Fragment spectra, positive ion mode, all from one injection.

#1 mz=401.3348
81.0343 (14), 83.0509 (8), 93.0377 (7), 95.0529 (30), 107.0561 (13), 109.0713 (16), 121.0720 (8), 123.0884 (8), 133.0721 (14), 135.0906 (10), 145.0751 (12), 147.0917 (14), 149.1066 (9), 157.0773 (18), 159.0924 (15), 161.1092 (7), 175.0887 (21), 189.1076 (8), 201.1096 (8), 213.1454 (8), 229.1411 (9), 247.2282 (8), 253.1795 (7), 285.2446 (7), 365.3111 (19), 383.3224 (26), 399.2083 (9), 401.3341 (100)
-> Losses from the precursor: H2O to 383.3224. Formula: undetermined. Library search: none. tR 8.4 min.

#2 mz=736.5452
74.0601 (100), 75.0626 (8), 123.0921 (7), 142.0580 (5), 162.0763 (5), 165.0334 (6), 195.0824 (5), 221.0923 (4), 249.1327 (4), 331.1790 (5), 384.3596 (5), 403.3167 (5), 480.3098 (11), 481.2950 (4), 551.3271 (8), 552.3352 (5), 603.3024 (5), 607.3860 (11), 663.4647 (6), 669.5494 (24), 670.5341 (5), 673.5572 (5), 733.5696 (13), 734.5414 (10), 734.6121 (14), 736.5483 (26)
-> Low-mass fragments fit 123.0921 C7H11N2+, 74.0601 C3H8NO+. Formula: undetermined. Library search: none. tR 11.1 min.

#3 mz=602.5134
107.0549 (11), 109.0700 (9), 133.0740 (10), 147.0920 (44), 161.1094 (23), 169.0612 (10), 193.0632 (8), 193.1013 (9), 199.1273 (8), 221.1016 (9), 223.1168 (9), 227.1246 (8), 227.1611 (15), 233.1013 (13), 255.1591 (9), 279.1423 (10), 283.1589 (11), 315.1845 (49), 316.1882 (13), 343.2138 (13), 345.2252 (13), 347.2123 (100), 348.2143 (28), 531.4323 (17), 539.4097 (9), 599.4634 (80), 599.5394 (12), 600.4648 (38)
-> Low-mass fragments fit 169.0612 C7H9N2O3+. Formula: undetermined. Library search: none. tR 10.2 min.

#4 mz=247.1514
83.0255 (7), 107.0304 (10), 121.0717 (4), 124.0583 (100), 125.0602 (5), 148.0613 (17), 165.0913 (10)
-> Formula: undetermined. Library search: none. tR 9.7 min.

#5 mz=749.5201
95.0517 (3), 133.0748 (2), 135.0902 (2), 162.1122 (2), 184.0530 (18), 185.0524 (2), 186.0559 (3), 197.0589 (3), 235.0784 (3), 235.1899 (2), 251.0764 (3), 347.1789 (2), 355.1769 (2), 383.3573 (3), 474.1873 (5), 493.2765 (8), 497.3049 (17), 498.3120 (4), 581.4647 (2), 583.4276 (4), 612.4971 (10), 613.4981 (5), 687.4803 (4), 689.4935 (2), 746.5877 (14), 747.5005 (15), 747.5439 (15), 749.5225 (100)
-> Low-mass fragments fit 162.1122 C7H16NO3+. Formula: undetermined. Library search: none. tR 10.0 min.

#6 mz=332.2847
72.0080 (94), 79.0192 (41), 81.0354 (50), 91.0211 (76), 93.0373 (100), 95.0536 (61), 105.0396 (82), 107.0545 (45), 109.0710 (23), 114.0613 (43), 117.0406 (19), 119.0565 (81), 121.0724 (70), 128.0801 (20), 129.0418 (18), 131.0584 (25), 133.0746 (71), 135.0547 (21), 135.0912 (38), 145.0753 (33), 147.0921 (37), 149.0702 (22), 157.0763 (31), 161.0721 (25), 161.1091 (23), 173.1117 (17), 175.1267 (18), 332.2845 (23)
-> Low-mass fragments fit 72.0080 C2H2NO2+. Formula: undetermined. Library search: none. tR 7.5 min.

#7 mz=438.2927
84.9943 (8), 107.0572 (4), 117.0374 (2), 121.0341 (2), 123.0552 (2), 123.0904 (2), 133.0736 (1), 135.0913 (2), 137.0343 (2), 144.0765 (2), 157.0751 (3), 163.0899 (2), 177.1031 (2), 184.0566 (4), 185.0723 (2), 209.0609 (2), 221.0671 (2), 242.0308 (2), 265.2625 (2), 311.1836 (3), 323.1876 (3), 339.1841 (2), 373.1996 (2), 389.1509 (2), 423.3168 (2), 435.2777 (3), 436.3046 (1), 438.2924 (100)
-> Low-mass fragments fit 144.0765 C5H10N3O2+, 135.0913 C8H11N2+, 123.0552 C6H7N2O+. Formula: undetermined. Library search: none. tR 7.1 min.

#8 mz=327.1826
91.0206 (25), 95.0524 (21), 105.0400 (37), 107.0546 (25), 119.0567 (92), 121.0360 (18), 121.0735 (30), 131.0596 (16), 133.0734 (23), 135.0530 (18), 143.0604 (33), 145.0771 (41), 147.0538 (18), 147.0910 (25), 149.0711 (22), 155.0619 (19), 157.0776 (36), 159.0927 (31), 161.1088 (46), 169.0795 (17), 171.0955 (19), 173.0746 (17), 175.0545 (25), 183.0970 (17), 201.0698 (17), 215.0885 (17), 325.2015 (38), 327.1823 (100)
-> Low-mass fragments fit 143.0604 C9H7N2+. Formula: undetermined. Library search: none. tR 4.9 min.

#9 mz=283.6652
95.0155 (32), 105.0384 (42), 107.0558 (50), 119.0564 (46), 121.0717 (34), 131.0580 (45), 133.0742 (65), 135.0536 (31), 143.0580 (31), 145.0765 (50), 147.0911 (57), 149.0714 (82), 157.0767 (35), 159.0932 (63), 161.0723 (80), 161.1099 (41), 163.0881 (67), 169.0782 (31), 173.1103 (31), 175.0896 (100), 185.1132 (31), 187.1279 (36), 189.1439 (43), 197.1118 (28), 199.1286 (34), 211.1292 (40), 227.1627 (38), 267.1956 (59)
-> Formula: undetermined. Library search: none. tR 6.3 min.

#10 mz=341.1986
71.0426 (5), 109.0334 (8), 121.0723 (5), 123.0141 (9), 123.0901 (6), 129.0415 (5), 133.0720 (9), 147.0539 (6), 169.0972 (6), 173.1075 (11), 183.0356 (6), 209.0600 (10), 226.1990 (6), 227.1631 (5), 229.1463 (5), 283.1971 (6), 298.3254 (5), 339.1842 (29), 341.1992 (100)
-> Low-mass fragments fit 173.1075 C11H13N2+, 169.0972 C8H13N2O2+. Formula: undetermined. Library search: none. tR 9.8 min.

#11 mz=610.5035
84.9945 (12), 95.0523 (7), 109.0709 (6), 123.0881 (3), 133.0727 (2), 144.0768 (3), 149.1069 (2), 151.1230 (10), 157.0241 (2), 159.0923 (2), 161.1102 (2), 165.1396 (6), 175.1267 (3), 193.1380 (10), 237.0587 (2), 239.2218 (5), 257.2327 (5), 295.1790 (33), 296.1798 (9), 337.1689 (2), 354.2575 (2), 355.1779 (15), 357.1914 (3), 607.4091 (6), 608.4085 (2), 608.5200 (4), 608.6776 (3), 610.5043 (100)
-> Low-mass fragments fit 151.1230 C9H15N2+, 149.1069 C9H13N2+, 144.0768 C5H10N3O2+. Formula: undetermined. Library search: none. tR 9.0 min.

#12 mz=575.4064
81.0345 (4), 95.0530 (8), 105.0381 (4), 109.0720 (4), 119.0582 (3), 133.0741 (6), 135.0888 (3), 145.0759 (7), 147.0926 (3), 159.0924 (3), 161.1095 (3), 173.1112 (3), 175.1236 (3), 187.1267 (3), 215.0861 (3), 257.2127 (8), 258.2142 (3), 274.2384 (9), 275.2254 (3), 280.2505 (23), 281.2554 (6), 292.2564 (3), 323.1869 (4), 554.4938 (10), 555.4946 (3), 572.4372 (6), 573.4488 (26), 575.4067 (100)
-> Low-mass fragments fit 145.0759 C9H9N2+. Formula: undetermined. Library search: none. tR 10.0 min.

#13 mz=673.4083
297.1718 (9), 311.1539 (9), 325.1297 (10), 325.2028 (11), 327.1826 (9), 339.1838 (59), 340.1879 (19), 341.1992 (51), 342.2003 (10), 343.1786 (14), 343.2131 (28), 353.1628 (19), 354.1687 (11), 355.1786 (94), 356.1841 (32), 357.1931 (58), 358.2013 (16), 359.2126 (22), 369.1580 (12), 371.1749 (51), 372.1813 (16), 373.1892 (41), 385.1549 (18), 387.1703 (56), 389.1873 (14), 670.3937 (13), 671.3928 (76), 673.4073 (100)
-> Formula: undetermined. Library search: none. tR 7.7 min.

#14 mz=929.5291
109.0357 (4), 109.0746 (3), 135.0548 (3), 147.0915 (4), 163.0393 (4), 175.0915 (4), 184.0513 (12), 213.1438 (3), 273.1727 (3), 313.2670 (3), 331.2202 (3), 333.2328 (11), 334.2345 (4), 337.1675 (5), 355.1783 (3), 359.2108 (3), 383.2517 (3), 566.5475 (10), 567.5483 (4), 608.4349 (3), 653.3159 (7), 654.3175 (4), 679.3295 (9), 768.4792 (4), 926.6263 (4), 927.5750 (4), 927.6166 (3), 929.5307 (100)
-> Formula: undetermined. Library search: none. tR 7.8 min.

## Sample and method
Organism or sample type: Sarcophyton glaucum
Acquired on: maXis
This injection: setting: marine, 5-30 m depth; extract: dichloromethane-methanol (1:1); method: C18 reverse phase, ESI positive, maXis; material: soft coral, dried
Data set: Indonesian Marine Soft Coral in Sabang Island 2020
Keywords: Diterpenoid, Cembrane, Sabang Island
